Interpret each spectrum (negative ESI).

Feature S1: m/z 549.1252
116.9286|1000 145.0295|911[C9H5O2-] 549.1265|555[C25H25O14- precursor] 197.0454|549[C9H9O5-] 99.9258|466 85.0295|423[C4H5O2-] 115.9208|409 163.0401|387[C9H7O3-] 96.9601|378 119.0502|349[C8H7O-]
Ion formula probably C25H25O14-. (p = 0.86). CE 27.5.

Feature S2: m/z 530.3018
255.2328|1000[C16H31O2-] 480.3093|700 78.9591|163 224.0691|80 481.3115|53 256.2359|43 168.0431|30 152.9957|27 242.0794|16
Probably LPC 16:0, C24H50NO7P, as [M+Cl]-. (p = 0.85). CE 27.5.

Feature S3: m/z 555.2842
555.2841|1000[C25H47O11S- precursor] 80.9652|585[HO3S-] 225.0074|161[C6H9O7S-] 94.9809|137[CH3O3S-] 164.9863|108[C4H5O5S-] 79.9573|86 71.0139|62[C3H3O2-] 152.9865|59[C3H5O5S-] 148.9914|58[C4H5O4S-] 78.9859|48[CH3O2S-]
Tentatively the lipid SQMG 16:0 (C25H48O11S, [M-H]-). (p = 0.62). CE 27.5.

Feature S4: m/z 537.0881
88.9880|1000[C2HO4-] 60.9930|153[CHO3-] 447.0928|64 284.0322|38 255.0308|30 59.0139|27 96.9602|26 227.0348|26 85.0293|24 101.0244|19
Ion formula probably C23H21O15-. (p = 0.51). CE 27.5.

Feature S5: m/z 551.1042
165.0193|1000[C8H5O4-] 121.0296|812[C7H5O2-] 85.0295|287[C4H5O2-] 223.0461|161[C7H11O8-] 191.0195|132[C6H7O7-] 389.0750|49 147.0299|46[C5H7O5-] 129.0193|35 57.0344|30 71.0138|25
Ion formula probably C24H23O15-. (p = 0.86). CE 27.5.

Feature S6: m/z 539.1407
197.0454|1000[C9H9O5-] 121.0295|385[C7H5O2-] 153.0557|289[C8H9O3-] 341.0875|193[C15H17O9-] 182.0220|177[C8H6O5-•] 185.1181|110[C10H17O3-] 89.0245|103[C3H5O3-] 293.0879|96[C11H17O9-] 71.0138|80[C3H3O2-] 59.0138|79[C2H3O2-]
Tentatively COc1cc(C(=O)OCC2OC(OC(=O)c3cc(OC)c(O)c(OC)c3)C(O)C(O)C2O)cc(OC)c1O or a related isomer (C24H28O14, [M-H]-). Likely class: Tannins. (p = 0.51). CE 27.5.
Candidates for C24H28O14 [M-H]-, with the chance of each: COc1cc(C(=O)OCC2OC(Oc3c(OC)cc(C(=O)O)cc3OC)C(O)C(O)C2O)cc(OC)c1O (0.15); COc1cc(C(=O)OCC2OC(OC(=O)c3cc(OC)c(O)c(OC)c3)C(O)C(O)C2O)cc(OC)c1O (0.14); not listed (0.71)

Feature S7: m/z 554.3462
255.2328|1000[C16H31O2-] 480.3094|695[C23H47NO7P- (loss of C3H6O2)] 59.0138|213[C2H3O2-] 78.9591|171[O3P-] 224.0693|77[C7H15NO5P-] 481.3139|51 256.2361|47 152.9960|29 168.0432|28 242.0798|14
Probably LPC 16:0, C24H50NO7P, as [M+CH3COO]-. (p = 0.76). CE 27.5.

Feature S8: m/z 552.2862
277.2171|1000[C18H29O2-] 502.2939|885 78.9590|284 224.0693|100 503.2970|75 278.2207|52 168.0431|44 152.9957|42 242.0801|36 59.0139|22
Tentatively the lipid LPC 18:3 (C26H48NO7P, [M+Cl]-). (p = 0.60). CE 27.5.

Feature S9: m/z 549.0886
126.9051|1000 300.0274|834[C15H8O7-•] 505.0986|687[C23H21O13- (loss of CO2)] 271.0247|453 301.0348|353 85.0296|220[C4H5O2-] 255.0297|214 116.9286|156 59.0138|142[C2H3O2-] 517.1830|114
C24H21O15-; most likely C24H22O15 as [M-H]-. No structure assigned. Likely class: Flavonoids. (p = 0.92). CE 27.5.
Candidates for C24H22O15 [M-H]-, with the chance of each: Quercetin 3-O-malonylglucoside, O=C(O)CC(=O)OCC1OC(Oc2c(-c3ccc(O)c(O)c3)oc3cc(O)cc(O)c3c2=O)C(O)C(O)C1O (0.30); O=C(O)CC(=O)OC1C(Oc2c(-c3ccc(O)c(O)c3)oc3cc(O)cc(O)c3c2=O)OC(CO)C(O)C1O (0.08); O=C(O)CC(=O)OC1C(O)C(CO)OC(Oc2c(-c3ccc(O)c(O)c3)oc3cc(O)cc(O)c3c2=O)C1O (0.06); not listed (0.56)

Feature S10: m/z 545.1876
88.9880|1000[C2HO4-] 60.9931|162[CHO3-] 345.0614|126 59.0138|99[C2H3O2-] 61.9883|92 315.0149|78 330.0375|71 96.9602|47 237.0770|39 85.0295|38
Ion formula probably C24H33O14-. (p = 0.58). CE 27.5.

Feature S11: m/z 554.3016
279.2327|1000[C18H31O2-] 504.3095|799 78.9590|242 224.0692|90 505.3132|60 280.2361|45 168.0432|34 152.9957|30 242.0804|17 61.9882|10
Probably LPC 18:2, C26H50NO7P, as [M+Cl]-. (p = 0.71). CE 27.5.

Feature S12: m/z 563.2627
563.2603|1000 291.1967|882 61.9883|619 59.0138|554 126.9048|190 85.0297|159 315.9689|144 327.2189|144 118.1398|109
By mass alone: 85.0297 C4H5O2-, 59.0138 C2H3O2-. CE 27.5.

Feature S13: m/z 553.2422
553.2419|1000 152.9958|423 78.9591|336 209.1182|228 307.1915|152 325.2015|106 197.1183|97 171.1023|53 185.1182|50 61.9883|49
Not annotated. CE 27.5.

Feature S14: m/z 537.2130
519.2023|1000[C30H31O8- (loss of H2O)] 507.2020|156[C29H31O8- (loss of CH2O)] 520.2055|96 109.0296|84[C6H5O2-] 108.0218|80 504.1790|75 401.1601|62 335.0924|56[C20H15O5-] 459.1449|52[C27H23O7- (loss of C3H10O2)] 473.1601|50
Tentatively Spathulatol, COc1cc(C2Oc3c(OC)cc4c(c3C2CO)C(c2ccc(O)c(OC)c2)C(CO)C(CO)C4)ccc1O or a related isomer (C30H34O9, [M-H]-). (p = 0.50). CE 27.5.
Candidates for C30H34O9 [M-H]-, with the chance of each: Spathulatol, COc1cc(C2Oc3c(OC)cc4c(c3C2CO)C(c2ccc(O)c(OC)c2)C(CO)C(CO)C4)ccc1O (0.32); COc1cc(O)cc(C2c3c(cc(OC)c4c3C(CO)C(c3ccc(O)c(OC)c3)O4)CC(CO)C2CO)c1 (0.04); not listed (0.64)

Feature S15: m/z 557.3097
557.3110|1000[C26H50ClO10- precursor] 61.9883|270 521.3340|253[C26H49O10- (loss of HCl)] 59.0138|171[C2H3O2-] 88.9880|133[C2HO4-] 85.0297|95[C4H5O2-] 96.9602|86 71.0139|84[C3H3O2-] 116.9288|51 101.0244|48[C4H5O3-]
Ion formula probably C26H50ClO10-. (p = 0.68). CE 27.5.

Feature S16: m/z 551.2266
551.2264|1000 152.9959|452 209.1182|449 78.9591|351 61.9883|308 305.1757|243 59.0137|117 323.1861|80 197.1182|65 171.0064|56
By mass alone: 59.0137 C2H3O2-. CE 27.5.

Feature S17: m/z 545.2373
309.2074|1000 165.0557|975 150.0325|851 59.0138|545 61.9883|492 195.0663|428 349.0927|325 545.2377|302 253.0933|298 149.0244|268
By mass alone: 149.0244 C8H5O3-, 59.0138 C2H3O2-. CE 27.5.

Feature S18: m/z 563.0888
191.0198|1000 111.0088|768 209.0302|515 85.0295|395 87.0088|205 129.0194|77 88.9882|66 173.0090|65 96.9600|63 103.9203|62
By mass alone: 111.0088 C5H3O3-, 87.0088 C3H3O3-, 85.0295 C4H5O2-. CE 27.5.

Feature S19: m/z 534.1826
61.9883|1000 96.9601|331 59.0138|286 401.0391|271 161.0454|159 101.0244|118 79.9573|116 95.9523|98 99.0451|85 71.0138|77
By mass alone: 101.0244 C4H5O3-, 99.0451 C5H7O2-, 71.0138 C3H3O2-, 59.0138 C2H3O2-. CE 27.5.

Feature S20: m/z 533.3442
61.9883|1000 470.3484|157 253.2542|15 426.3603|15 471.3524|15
Candidate ion formulas, none certain: C26H49N2O9- (score 0.71, explains 93%). CE 27.5.

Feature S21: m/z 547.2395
503.2498|1000[C24H39O11- (loss of CO2)] 59.0138|426[C2H3O2-] 461.2381|276 85.0295|234[C4H5O2-] 71.0139|232[C3H3O2-] 61.9883|224 96.9601|193 401.0394|180 443.2290|161[C22H35O9-] 299.1870|159[C16H27O5-]
Ion formula probably C25H39O13-. (p = 0.89). CE 27.5.

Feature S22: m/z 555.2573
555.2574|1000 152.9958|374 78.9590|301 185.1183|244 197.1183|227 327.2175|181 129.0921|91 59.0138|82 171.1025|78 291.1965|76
By mass alone: 129.0921 C7H13O2-, 59.0138 C2H3O2-. CE 27.5.

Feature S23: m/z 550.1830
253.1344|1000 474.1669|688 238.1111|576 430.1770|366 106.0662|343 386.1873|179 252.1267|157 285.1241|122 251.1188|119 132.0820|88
By mass alone: 132.0820 C9H10N-, 106.0662 C7H8N-. CE 27.5.

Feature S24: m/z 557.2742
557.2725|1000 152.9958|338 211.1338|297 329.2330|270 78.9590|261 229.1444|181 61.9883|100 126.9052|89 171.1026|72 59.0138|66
By mass alone: 59.0138 C2H3O2-. CE 27.5.

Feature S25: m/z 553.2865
257.1757|1000[C14H25O4-] 59.0138|156[C2H3O2-] 253.0928|141[C9H17O8-] 225.1494|136[C13H21O3-] 193.1232|117[C12H17O2-] 61.9883|54 71.0138|45[C3H3O2-] 89.0244|38 101.0245|35 258.1793|34
Ion formula probably C25H45O13-. (p = 0.70). CE 27.5.

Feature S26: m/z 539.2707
479.2495|1000[C22H39O11- (loss of C2H4O2)] 197.0455|769[C9H9O5-] 71.0138|473[C3H3O2-] 59.0138|441[C2H3O2-] 85.0295|373[C4H5O2-] 101.0244|329[C4H5O3-] 121.0296|289[C7H5O2-] 347.2070|265 153.0557|250[C8H9O3-] 89.0245|243[C3H5O3-]
Ion formula probably C24H43O13-. (p = 0.62). CE 27.5.

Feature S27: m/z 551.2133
327.1235|1000 389.1609|284[C21H25O7-] 85.0295|258[C4H5O2-] 357.1341|244[C20H21O6-] 116.9286|242 359.1500|174[C20H23O6-] 312.0996|172 491.1920|169[C25H31O10- (loss of C2H4O2)] 59.0138|152[C2H3O2-] 109.0294|127[C6H5O2-]
Ion formula C27H35O12-; adduct and structure open. (p = 0.98). CE 27.5.

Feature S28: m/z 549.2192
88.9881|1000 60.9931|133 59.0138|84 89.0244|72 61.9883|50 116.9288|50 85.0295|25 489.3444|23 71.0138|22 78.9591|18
By mass alone: 89.0244 C3H5O3-, 59.0138 C2H3O2-. CE 27.5.

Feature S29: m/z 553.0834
463.0881|1000[C21H19O12- (loss of C2H2O4)] 88.9881|880[C2HO4-] 300.0274|694[C15H8O7-•] 271.0247|301 301.0349|250 60.9931|167[CHO3-] 255.0294|121 151.0036|75 464.0909|53 243.0294|52
C23H21O16-; most likely C23H22O16 as [M-H]-. No structure assigned. (p = 0.73). CE 27.5.

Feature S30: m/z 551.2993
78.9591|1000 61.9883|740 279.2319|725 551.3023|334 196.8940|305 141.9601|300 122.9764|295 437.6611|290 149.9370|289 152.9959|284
Ion formula probably C26H48O10P-. CE 27.5.

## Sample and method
Species named by the depositors: Begonia cucullata
Instrument: Q Exactive
Title: Reference metabolome of Begonia cucullata, several tissues, redundant spectra removed
